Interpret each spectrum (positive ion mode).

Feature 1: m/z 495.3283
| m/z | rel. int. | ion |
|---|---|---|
| 495.3278 | 3 | C24H43N6O5+ precursor |
| 456.8322 | 2 |  |
| 444.7923 | 3 |  |
| 364.2313 | 3 |  |
| 346.2228 | 17 | C18H28N5O2+ |
| 251.1498 | 62 | C12H19N4O2+ |
| 227.1763 | 2 |  |
| 224.1580 | 4 |  |
| 223.1553 | 100 | C11H19N4O+ |
| 223.1334 | 4 |  |
| 206.1286 | 3 |  |
| 199.1809 | 4 |  |
| 188.1172 | 2 |  |
| 178.1336 | 44 | C10H16N3+ |
| 173.1283 | 3 |  |
| 147.1124 | 4 | C6H15N2O2+ |
| 138.0659 | 13 | C6H8N3O+ |
| 136.0758 | 5 | C8H10NO+ |
| 130.0867 | 4 |  |
| 129.1021 | 5 | C6H13N2O+ |
| 120.0806 | 9 | C8H10N+ |
| 110.0712 | 100 | C5H8N3+ |
| 95.0604 | 3 |  |
| 86.0964 | 71 | C5H12N+ |
| 84.0807 | 10 | C5H10N+ |
| 74.0602 | 4 |  |
| 72.0809 | 13 | C4H10N+ |
| 70.0653 | 15 | C4H8N+ |
Call: C24H43N6O5+; most likely C24H42N6O5 as [M+H]+. No structure assigned. (p = 0.86). Retention time: 2.8 min.

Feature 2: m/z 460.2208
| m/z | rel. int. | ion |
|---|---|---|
| 460.2191 | 93 | C25H31N3NaO4+ precursor |
| 314.1834 | 3 |  |
| 272.1593 | 4 |  |
| 254.2934 | 3 |  |
| 202.2132 | 3 |  |
| 201.1238 | 6 | C9H17N2O3+ |
| 198.0871 | 3 |  |
| 189.1244 | 4 | C11H18NaO+ |
| 171.1133 | 5 | C8H15N2O2+ |
| 169.0264 | 3 |  |
| 159.0765 | 6 | C6H11N2O3+ |
| 147.1125 | 4 | C6H15N2O2+ |
| 143.1181 | 4 | C7H15N2O+ |
| 136.0756 | 9 | C8H10NO+ |
| 133.8888 | 3 |  |
| 129.1023 | 5 | C6H13N2O+ |
| 120.0808 | 6 | C8H10N+ |
| 116.0706 | 3 |  |
| 110.0710 | 5 | C5H8N3+ |
| 104.0530 | 4 |  |
| 87.0994 | 3 |  |
| 86.0964 | 100 | C5H12N+ |
| 84.0809 | 13 | C5H10N+ |
| 84.0444 | 4 | C4H6NO+ |
| 74.0602 | 3 |  |
| 72.0810 | 21 | C4H10N+ |
| 70.0654 | 21 | C4H8N+ |
| 56.0498 | 3 |  |
Call: C25H31N3NaO4+; most likely C25H31N3O4 as [M+Na]+. No structure assigned. (p = 0.74). Retention time: 2.8 min.
Candidates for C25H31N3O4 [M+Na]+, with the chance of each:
- Dicoumaroyl Spermidine, O=C(C=Cc1ccc(O)cc1)NCCCCNCCCNC(=O)C=Cc1ccc(O)cc1, p=0.14
- O=C1CC(c2ccc(O)cc2)NCCCN(C(=O)C=Cc2ccc(O)cc2)CCCCN1, p=0.13
- Lunarine, O=C1CCC23C=CC(=O)NCCCCNCCCNC(=O)C=Cc4ccc(c2c4)OC3C1, p=0.08
- other, p=0.65

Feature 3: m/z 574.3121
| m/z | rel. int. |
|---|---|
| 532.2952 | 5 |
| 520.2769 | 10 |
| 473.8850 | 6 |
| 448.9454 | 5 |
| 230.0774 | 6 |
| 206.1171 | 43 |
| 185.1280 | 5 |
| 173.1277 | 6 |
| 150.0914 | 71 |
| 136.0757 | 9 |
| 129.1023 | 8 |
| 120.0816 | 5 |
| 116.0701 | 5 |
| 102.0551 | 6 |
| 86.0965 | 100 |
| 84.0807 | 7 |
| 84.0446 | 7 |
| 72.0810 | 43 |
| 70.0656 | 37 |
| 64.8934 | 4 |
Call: Formula candidates: C30H44N3O8+ (score 0.24, explains 85%); C31H48N3O3S2+ (score 0.09, explains 85%). By mass alone: 150.0914 C9H12NO+, 136.0757 C8H10NO+, 129.1023 C6H13N2O+, 116.0701 C5H10NO2+, 102.0551 C4H8NO2+, 86.0965 C5H12N+, 84.0807 C5H10N+, 84.0446 C4H6NO+, 72.0810 C4H10N+, 70.0656 C4H8N+. Retention time: 2.7 min.

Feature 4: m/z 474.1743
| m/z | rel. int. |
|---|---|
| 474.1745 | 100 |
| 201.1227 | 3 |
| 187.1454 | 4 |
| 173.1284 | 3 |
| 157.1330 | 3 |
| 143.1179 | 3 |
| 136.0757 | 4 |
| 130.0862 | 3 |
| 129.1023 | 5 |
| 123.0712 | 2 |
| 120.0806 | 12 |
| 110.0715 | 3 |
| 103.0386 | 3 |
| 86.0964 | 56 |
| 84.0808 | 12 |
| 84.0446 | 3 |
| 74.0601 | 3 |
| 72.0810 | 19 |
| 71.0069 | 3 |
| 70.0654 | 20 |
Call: By mass alone: 173.1284 C8H17N2O2+, 143.1179 C7H15N2O+, 136.0757 C8H10NO+, 129.1023 C6H13N2O+, 120.0806 C8H10N+, 86.0964 C5H12N+, 84.0808 C5H10N+, 72.0810 C4H10N+, 70.0654 C4H8N+. Retention time: 2.8 min.

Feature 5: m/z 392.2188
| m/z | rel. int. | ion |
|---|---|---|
| 387.2318 | 6 |  |
| 375.2655 | 7 |  |
| 319.1701 | 10 |  |
| 199.1438 | 54 | C10H19N2O2+ |
| 155.1178 | 7 | C8H15N2O+ |
| 149.0236 | 5 | C8H5O3+ |
| 147.1126 | 8 | C6H15N2O2+ |
| 136.0764 | 7 | C8H10NO+ |
| 134.0451 | 5 | C4H8NO4+ |
| 129.1017 | 24 | C6H13N2O+ |
| 120.0807 | 23 | C8H10N+ |
| 110.0710 | 29 | C5H8N3+ |
| 101.0703 | 6 | C4H9N2O+ |
| 100.0009 | 5 |  |
| 98.0963 | 23 | C6H12N+ |
| 88.0756 | 11 | C4H10NO+ |
| 86.0965 | 100 | C5H12N+ |
| 84.0809 | 35 | C5H10N+ |
| 72.0810 | 54 | C4H10N+ |
| 70.0655 | 50 | C4H8N+ |
| 69.0704 | 6 | C5H9+ |
Call: C20H30N3O5+; most likely C20H29N3O5 as [M+H]+. No structure assigned. A better scan would help confirm this. (p = 0.75). Retention time: 2.7 min.

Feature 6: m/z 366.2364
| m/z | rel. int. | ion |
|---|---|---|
| 366.2361 | 100 | C17H33N3NaO4+ precursor |
| 253.1524 | 34 | C11H22N2NaO3+ |
| 171.1488 | 6 | C9H19N2O+ |
| 154.0839 | 19 | C6H13NNaO2+ |
| 138.0550 | 10 | C7H8NO2+ |
| 136.0758 | 7 | C8H10NO+ |
| 130.0860 | 5 | C6H12NO2+ |
| 129.1024 | 10 | C6H13N2O+ |
| 120.0807 | 7 | C8H10N+ |
| 110.0714 | 22 | C5H8N3+ |
| 86.0964 | 75 | C5H12N+ |
| 84.0809 | 8 | C5H10N+ |
| 84.0443 | 7 | C4H6NO+ |
| 74.0603 | 4 | C3H8NO+ |
| 72.0810 | 40 | C4H10N+ |
| 70.0653 | 30 | C4H8N+ |
Call: C17H33N3NaO4+; most likely C17H33N3O4 as [M+Na]+. No structure assigned. (p = 0.73). Retention time: 2.7 min.

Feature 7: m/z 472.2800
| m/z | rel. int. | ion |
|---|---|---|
| 472.2805 | 49 | C26H38N3O5+ precursor |
| 466.8880 | 4 |  |
| 250.1436 | 5 | C14H20NO3+ |
| 236.1281 | 33 | C13H18NO3+ |
| 220.1335 | 5 | C13H18NO2+ |
| 206.1177 | 51 | C12H16NO2+ |
| 185.1644 | 5 | C10H21N2O+ |
| 179.0709 | 4 |  |
| 171.1128 | 7 | C8H15N2O2+ |
| 147.1125 | 5 | C6H15N2O2+ |
| 143.1183 | 6 | C7H15N2O+ |
| 137.0596 | 9 | C8H9O2+ |
| 136.0754 | 15 | C8H10NO+ |
| 129.1025 | 25 | C6H13N2O+ |
| 120.0810 | 10 | C8H10N+ |
| 116.0705 | 6 | C5H10NO2+ |
| 110.0713 | 18 | C5H8N3+ |
| 101.0712 | 4 |  |
| 87.0552 | 6 | C3H7N2O+ |
| 86.0964 | 100 | C5H12N+ |
| 84.0809 | 26 | C5H10N+ |
| 84.0444 | 7 | C4H6NO+ |
| 72.0810 | 96 | C4H10N+ |
| 70.0654 | 44 | C4H8N+ |
| 69.0701 | 5 | C5H9+ |
| 57.0863 | 3 |  |
| 51.9676 | 3 |  |
Call: C26H38N3O5+; most likely C26H37N3O5 as [M+H]+. No structure assigned. Likely class: Phenols. A better scan would help confirm this. (p = 0.87). Retention time: 2.8 min.
Candidates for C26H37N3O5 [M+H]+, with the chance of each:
- COc1cc(CCC(=O)NCCCN(CCCCN)C(=O)CCc2ccc(O)cc2)ccc1O (in silico), p=0.10
- COc1cc(CCC(=O)N(CCCCN)CCCNC(=O)CCc2ccc(O)cc2)ccc1O (in silico), p=0.04
- other, p=0.86

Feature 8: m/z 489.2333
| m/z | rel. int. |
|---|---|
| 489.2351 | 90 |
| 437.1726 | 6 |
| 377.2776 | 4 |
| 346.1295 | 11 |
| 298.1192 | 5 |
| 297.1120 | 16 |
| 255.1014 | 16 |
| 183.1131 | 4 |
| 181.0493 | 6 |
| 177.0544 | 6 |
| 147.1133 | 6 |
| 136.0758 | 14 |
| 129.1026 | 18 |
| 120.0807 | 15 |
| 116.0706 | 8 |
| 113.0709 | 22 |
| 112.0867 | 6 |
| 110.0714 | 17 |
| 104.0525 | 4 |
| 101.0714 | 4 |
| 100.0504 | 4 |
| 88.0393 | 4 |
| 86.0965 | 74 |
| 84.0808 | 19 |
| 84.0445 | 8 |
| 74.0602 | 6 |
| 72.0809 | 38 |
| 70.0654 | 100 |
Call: Formula candidates: C24H33N4O7+ (score 0.11, explains 97%). By mass alone: 136.0758 C8H10NO+, 129.1026 C6H13N2O+, 120.0807 C8H10N+, 116.0706 C5H10NO2+, 113.0709 C5H9N2O+, 112.0867 C5H10N3+, 110.0714 C5H8N3+, 86.0965 C5H12N+, 84.0808 C5H10N+, 84.0445 C4H6NO+, 74.0602 C3H8NO+, 72.0809 C4H10N+, 70.0654 C4H8N+. Retention time: 2.7 min.

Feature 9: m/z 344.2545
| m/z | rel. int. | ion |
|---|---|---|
| 311.6626 | 2 |  |
| 293.9532 | 1 |  |
| 242.2717 | 1 |  |
| 213.1602 | 9 | C11H21N2O2+ |
| 199.1801 | 3 |  |
| 185.1649 | 45 | C10H21N2O+ |
| 169.1331 | 2 |  |
| 147.1126 | 2 |  |
| 135.9372 | 1 |  |
| 132.1015 | 2 |  |
| 130.0857 | 2 |  |
| 129.1022 | 12 | C6H13N2O+ |
| 120.0807 | 3 |  |
| 116.0707 | 2 |  |
| 110.0712 | 3 |  |
| 102.0551 | 2 |  |
| 87.0998 | 2 |  |
| 86.0965 | 100 | C5H12N+ |
| 84.0808 | 7 | C5H10N+ |
| 74.0602 | 1 |  |
| 72.0810 | 45 | C4H10N+ |
| 70.0654 | 18 | C4H8N+ |
| 61.0111 | 1 |  |
| 55.0546 | 2 |  |
Call: Tentatively Val-Leu-Ile, CCC(C)C(NC(=O)C(CC(C)C)NC(=O)C(N)C(C)C)C(=O)O or a related isomer (C17H33N3O4, [M+H]+). Likely class: Polypeptides. (p = 0.51). Retention time: 2.7 min.
Candidates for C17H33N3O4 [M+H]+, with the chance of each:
- Val-Ile-Ile, CCC(C)C(NC(=O)C(NC(=O)C(N)C(C)C)C(C)CC)C(=O)O, p=0.06
- Val-Ile-Leu, CCC(C)C(NC(=O)C(N)C(C)C)C(=O)NC(CC(C)C)C(=O)O, p=0.04
- Val-Leu-Ile, CCC(C)C(NC(=O)C(CC(C)C)NC(=O)C(N)C(C)C)C(=O)O, p=0.03
- other, p=0.87

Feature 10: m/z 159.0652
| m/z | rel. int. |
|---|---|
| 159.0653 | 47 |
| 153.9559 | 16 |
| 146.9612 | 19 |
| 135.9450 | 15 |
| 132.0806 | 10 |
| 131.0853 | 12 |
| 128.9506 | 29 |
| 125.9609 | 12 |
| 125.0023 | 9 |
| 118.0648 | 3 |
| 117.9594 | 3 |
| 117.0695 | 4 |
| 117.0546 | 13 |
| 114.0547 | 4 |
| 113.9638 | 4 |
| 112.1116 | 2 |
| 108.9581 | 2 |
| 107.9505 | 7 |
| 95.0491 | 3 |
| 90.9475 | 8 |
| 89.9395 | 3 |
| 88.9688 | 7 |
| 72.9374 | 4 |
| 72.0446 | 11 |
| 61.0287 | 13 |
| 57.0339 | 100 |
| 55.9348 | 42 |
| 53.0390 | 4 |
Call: Ion formula probably C7H11O4+. Retention time: 2.7 min.

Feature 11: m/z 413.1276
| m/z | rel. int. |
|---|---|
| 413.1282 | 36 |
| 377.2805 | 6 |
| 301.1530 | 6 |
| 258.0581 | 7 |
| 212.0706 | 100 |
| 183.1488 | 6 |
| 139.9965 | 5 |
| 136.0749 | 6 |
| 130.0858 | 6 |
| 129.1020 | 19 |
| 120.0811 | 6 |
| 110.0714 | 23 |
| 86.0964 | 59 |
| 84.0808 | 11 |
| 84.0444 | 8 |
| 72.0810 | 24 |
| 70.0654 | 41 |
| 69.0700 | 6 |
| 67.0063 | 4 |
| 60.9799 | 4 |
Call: Formula candidates: C20H21N4O4S+ (score 0.65, explains 87%). Top candidate: [M+H]+ of C20H20N4O4S. If C20H21N4O4S+: main product ions: 258.0581 C14H12NO2S+, 136.0749 C8H10NO+, 130.0858 C6H12NO2+, 129.1020 C6H13N2O+, 120.0811 C8H10N+, 110.0714 C5H8N3+, 86.0964 C5H12N+, 84.0808 C5H10N+, 84.0444 C4H6NO+, 72.0810 C4H10N+, 70.0654 C4H8N+, 69.0700 C5H9+. Retention time: 2.7 min.

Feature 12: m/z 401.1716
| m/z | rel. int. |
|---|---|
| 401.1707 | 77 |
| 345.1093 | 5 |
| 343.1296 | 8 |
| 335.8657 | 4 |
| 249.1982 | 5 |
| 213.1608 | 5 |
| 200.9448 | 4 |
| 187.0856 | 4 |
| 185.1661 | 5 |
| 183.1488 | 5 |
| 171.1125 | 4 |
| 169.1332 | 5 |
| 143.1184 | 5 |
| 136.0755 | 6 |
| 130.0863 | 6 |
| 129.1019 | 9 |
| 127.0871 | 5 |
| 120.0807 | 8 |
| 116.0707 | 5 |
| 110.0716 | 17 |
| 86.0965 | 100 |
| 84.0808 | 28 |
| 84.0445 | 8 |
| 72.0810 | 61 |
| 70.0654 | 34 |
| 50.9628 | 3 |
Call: Formula candidates: C22H21N6O2+ (score 0.19, explains 91%). By mass alone: 143.1184 C7H15N2O+, 130.0863 C6H12NO2+, 127.0871 C6H11N2O+, 120.0807 C8H10N+, 116.0707 C5H10NO2+, 86.0965 C5H12N+, 84.0808 C5H10N+, 84.0445 C4H6NO+, 72.0810 C4H10N+, 70.0654 C4H8N+. Retention time: 2.7 min.

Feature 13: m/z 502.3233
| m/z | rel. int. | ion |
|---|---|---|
| 426.9176 | 3 |  |
| 236.1282 | 13 | C13H18NO3+ |
| 215.1388 | 6 | C10H19N2O3+ |
| 201.1236 | 5 | C9H17N2O3+ |
| 185.1643 | 4 | C10H21N2O+ |
| 183.1133 | 3 |  |
| 173.1281 | 6 | C8H17N2O2+ |
| 171.1128 | 6 | C8H15N2O2+ |
| 157.1330 | 3 |  |
| 147.1133 | 7 | C6H15N2O2+ |
| 143.1182 | 5 | C7H15N2O+ |
| 137.0597 | 3 |  |
| 136.0758 | 4 | C8H10NO+ |
| 132.1017 | 4 | C6H14NO2+ |
| 130.1216 | 3 |  |
| 130.0859 | 6 | C6H12NO2+ |
| 129.1021 | 12 | C6H13N2O+ |
| 120.0807 | 10 | C8H10N+ |
| 116.0703 | 4 |  |
| 110.0712 | 18 | C5H8N3+ |
| 88.0390 | 4 |  |
| 86.0964 | 100 | C5H12N+ |
| 84.0808 | 17 | C5H10N+ |
| 84.0443 | 5 | C4H6NO+ |
| 74.0602 | 4 | C3H8NO+ |
| 72.9975 | 3 |  |
| 72.0810 | 43 | C4H10N+ |
| 70.0652 | 24 | C4H8N+ |
Call: Ion formula probably C23H44N5O7+. (p = 0.69). Retention time: 2.8 min.

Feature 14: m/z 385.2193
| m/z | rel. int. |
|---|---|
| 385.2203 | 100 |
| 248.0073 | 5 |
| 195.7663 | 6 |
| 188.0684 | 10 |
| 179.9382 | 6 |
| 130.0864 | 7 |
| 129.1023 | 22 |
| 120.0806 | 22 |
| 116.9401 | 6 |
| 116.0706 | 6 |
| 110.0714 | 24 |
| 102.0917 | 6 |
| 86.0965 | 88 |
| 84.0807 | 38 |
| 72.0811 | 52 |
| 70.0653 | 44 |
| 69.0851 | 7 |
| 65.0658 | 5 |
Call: Formula candidates: C16H29N6O5+ (score 0.22, explains 79%). By mass alone: 130.0864 C6H12NO2+, 129.1023 C6H13N2O+, 120.0806 C8H10N+, 116.0706 C5H10NO2+, 110.0714 C5H8N3+, 102.0917 C5H12NO+, 86.0965 C5H12N+, 84.0807 C5H10N+, 72.0811 C4H10N+, 70.0653 C4H8N+. Retention time: 2.7 min.

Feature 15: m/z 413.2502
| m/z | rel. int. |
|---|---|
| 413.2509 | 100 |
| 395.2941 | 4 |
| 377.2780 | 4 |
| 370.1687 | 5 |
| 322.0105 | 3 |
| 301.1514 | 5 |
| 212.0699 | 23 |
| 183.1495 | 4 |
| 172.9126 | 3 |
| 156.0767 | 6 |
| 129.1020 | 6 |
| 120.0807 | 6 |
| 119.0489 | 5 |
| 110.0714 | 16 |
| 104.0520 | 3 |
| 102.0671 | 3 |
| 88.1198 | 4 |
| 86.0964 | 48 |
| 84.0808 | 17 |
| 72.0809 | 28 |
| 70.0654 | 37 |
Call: Formula candidates: C18H33N6O5+ (score 0.12, explains 78%). By mass alone: 156.0767 C6H10N3O2+, 120.0807 C8H10N+, 110.0714 C5H8N3+, 86.0964 C5H12N+, 84.0808 C5H10N+, 72.0809 C4H10N+, 70.0654 C4H8N+. Retention time: 2.7 min.

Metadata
Organism: Mus musculus
MS platform: Q Exactive
Extract: methanol-water (1:1)
Method: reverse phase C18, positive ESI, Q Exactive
Data set: ABX 3D Mouse Plates 1-16
